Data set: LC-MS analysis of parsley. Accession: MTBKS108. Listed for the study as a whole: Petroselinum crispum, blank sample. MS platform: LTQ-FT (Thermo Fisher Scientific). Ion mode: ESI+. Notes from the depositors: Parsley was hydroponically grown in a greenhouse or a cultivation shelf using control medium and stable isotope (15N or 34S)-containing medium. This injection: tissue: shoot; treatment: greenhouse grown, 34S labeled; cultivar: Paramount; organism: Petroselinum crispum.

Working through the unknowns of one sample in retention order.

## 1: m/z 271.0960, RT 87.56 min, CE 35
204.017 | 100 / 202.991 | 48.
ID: Ion formula probably C16H15O4+. This scan alone may not settle the call. Much of the strong signal is not assigned to this ion.

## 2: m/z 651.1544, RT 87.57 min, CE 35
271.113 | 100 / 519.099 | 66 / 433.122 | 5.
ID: The ion is C29H31O17+. This scan alone may not settle the call. Estimated probability 0.97.

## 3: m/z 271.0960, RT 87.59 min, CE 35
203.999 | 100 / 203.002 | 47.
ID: Ion formula probably C16H15O4+. This scan alone may not settle the call. Much of the strong signal is not assigned to this ion.
